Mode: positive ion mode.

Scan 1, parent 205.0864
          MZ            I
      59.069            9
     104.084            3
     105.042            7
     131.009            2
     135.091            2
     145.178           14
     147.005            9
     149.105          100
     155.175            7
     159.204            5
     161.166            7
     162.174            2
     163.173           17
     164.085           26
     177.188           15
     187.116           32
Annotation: Best ion formula, uncertain: C12H13O3+. This scan alone may not settle the call. Some main peaks are unassigned, so the spectrum may be mixed. tR 32.9 min.

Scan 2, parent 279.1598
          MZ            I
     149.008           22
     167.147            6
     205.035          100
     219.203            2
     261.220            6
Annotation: Best ion formula, uncertain: C16H23O4+. Some main peaks are unassigned, so the spectrum may be mixed. tR 33.0 min.

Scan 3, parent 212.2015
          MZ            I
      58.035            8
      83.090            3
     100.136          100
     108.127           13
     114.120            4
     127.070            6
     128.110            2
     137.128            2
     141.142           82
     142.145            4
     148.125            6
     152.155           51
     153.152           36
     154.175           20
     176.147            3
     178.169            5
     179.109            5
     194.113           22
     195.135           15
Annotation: Best ion formula, uncertain: C13H26NO+. This scan alone may not settle the call. tR 32.5 min.

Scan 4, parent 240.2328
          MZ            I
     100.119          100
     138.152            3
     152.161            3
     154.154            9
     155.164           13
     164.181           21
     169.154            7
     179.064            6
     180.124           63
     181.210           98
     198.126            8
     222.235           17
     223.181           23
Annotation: Best ion formula, uncertain: C15H30NO+. This scan alone may not settle the call. tR 33.9 min.

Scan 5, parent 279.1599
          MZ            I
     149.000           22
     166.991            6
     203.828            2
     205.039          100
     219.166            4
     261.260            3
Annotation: Ion formula C16H23O4+; adduct and structure open. This scan alone may not settle the call. Some main peaks are unassigned, so the spectrum may be mixed. tR 33.4 min.

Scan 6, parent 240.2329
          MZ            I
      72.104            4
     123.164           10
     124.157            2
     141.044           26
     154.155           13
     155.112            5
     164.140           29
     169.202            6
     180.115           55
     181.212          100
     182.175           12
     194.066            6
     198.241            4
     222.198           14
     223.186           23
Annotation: Best ion formula, uncertain: C15H30NO+. This scan alone may not settle the call. tR 33.3 min.

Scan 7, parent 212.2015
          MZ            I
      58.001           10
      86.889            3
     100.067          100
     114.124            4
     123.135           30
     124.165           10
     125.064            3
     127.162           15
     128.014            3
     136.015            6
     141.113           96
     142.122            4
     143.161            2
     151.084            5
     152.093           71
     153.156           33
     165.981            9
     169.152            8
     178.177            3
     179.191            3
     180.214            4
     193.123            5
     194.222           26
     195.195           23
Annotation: Best ion formula, uncertain: C13H26NO+. This scan alone may not settle the call. tR 33.9 min.

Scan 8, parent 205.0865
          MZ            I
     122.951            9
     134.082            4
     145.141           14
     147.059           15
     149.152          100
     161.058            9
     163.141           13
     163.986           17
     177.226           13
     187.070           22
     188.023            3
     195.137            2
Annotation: Best ion formula, uncertain: C12H13O3+. This scan alone may not settle the call. Some main peaks are unassigned, so the spectrum may be mixed. tR 33.9 min.

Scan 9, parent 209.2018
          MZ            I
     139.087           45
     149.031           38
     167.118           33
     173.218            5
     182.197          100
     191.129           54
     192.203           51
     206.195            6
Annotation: Likely siloxane background ion. This scan alone may not settle the call. (p = 0.93). tR 32.6 min.

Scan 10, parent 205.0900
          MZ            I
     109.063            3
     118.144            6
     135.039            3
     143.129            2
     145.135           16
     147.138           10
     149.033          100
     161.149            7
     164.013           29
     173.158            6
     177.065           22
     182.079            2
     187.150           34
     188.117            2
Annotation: Unknown. tR 33.1 min.

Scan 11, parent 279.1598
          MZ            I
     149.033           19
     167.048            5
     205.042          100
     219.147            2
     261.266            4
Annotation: Ion formula C16H23O4+; adduct and structure open. This scan alone may not settle the call. Some main peaks are unassigned, so the spectrum may be mixed. tR 33.8 min.

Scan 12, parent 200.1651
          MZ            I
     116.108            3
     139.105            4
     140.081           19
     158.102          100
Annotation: Best ion formula, uncertain: C11H22NO2+. Some main peaks are unassigned, so the spectrum may be mixed. tR 33.5 min.

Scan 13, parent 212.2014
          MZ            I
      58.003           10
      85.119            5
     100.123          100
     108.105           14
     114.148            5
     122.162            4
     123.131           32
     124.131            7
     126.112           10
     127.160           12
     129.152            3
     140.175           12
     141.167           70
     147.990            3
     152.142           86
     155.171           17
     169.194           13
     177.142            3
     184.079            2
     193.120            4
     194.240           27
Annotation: Best ion formula, uncertain: C13H26NO+. This scan alone may not settle the call. tR 32.9 min.

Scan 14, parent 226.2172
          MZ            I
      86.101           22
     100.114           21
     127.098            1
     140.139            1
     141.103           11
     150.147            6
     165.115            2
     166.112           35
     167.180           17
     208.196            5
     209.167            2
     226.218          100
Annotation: Best ion formula, uncertain: C14H28NO+. This scan alone may not settle the call. tR 33.6 min.

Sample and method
MS platform: LTQ Velos ETD
Method: LC-MS/MS lipidomics, positive mode
Run type: pooled QC
Project: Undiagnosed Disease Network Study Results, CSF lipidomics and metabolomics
